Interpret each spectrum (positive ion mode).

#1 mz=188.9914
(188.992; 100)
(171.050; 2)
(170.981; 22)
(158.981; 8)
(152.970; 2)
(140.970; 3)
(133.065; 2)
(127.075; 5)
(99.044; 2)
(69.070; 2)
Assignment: Precursor loses H2O to 170.981, CH2O to 158.981, 2 H2O to 152.970. No confident formula. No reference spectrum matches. Retention 3.6 min.

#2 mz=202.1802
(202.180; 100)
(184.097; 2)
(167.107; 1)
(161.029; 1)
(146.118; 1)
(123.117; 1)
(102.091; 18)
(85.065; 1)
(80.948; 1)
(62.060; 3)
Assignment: Likely 4-Hydroxy-1-(2-hydroxyethyl)-2,2,6,6-tetramethylpiperidine, CC1(C)CC(O)CC(C)(C)N1CCO (C11H23NO2, [M+H]+). Likely class: Piperidines. (p = 0.77). Retention 3.5 min.
Structure candidates for C11H23NO2 [M+H]+, most likely first: 4-Hydroxy-1-(2-hydroxyethyl)-2,2,6,6-tetramethylpiperidine, CC1(C)CC(O)CC(C)(C)N1CCO (77%); 1-(2-hydroxyethyl)-2,2,5,6-tetramethylpiperidin-4-ol, CC1C(O)CC(C)(C)N(CCO)C1C (4%); 1-(2-hydroxyethyl)-2,2,5,5-tetramethylpiperidin-4-ol, CC1(C)CN(CCO)C(C)(C)CC1O (4%); none of these (15%)
Annotated peaks: 202.180 precursor; 146.118 C7H16NO2+ (loss of C4H8); 123.117 C9H15+ (loss of C2H9NO2); 102.091 C5H12NO+; 85.065 C5H9O+; 62.060 C2H8NO+

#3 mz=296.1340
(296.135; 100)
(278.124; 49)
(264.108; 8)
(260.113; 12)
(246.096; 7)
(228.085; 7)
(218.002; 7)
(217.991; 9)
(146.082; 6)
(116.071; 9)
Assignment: C11H22NO8+; most likely C11H21NO8 as [M+H]+. No structure assigned. (p = 0.74). Retention 2.4 min.
Annotated peaks: 296.135 precursor; 278.124 C11H20NO7+ (loss of H2O); 264.108 C10H18NO7+ (loss of CH4O); 260.113 C11H18NO6+ (loss of 2 H2O); 246.096 C10H16NO6+ (loss of CH6O2); 146.082 C6H12NO3+; 116.071 C5H10NO2+

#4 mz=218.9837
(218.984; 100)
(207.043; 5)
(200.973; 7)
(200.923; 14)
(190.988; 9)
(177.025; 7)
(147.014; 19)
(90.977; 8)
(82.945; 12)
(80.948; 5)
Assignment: Tentative composition C7H4N2NaO3S+. The call may need more than this one scan. Retention 2.6 min.

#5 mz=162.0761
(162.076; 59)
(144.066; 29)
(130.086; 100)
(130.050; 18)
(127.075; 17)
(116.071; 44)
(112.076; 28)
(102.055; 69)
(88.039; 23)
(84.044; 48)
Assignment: C6H12NO4+; most likely C6H11NO4 as [M+H]+. No structure assigned. (p = 0.95). Retention 3.1 min.
Annotated peaks: 162.076 precursor; 144.066 C6H10NO3+ (loss of H2O); 130.050 C5H8NO3+ (loss of CH4O); 116.071 C5H10NO2+ (loss of CH2O2); 102.055 C4H8NO2+ (loss of C2H4O2); 88.039 C3H6NO2+ (loss of C3H6O2); 84.044 C4H6NO+ (loss of C2H6O3)

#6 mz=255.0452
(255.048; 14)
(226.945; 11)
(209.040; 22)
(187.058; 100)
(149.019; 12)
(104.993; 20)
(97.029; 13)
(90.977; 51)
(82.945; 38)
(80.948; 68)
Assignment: Precursor loses CH2O2 to 209.040. Small ions: 97.029 C5H5O2+. No confident formula. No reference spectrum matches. Retention 2.4 min.

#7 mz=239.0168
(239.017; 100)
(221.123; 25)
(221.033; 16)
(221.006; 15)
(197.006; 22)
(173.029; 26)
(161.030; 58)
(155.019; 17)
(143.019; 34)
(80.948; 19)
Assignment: Precursor loses H2O to 221.006, C2H2O to 197.006. No confident formula. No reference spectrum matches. Retention 2.8 min.

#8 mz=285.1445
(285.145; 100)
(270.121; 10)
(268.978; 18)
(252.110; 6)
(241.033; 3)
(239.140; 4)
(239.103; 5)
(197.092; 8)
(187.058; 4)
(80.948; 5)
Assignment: Tentative composition C13H21N2O5+. Retention 3.0 min.

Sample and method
Listed for the study as a whole: Synechococcus, environmental samples
MS platform: Q Exactive HF
Preparation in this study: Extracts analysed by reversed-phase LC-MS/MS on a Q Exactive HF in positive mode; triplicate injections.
This injection: method: positive mode LC-MS/MS, Q Exactive HF
Title: DOM Interlab-LCMS 2021 - Lab24
Tags: InterLab Study, DOM
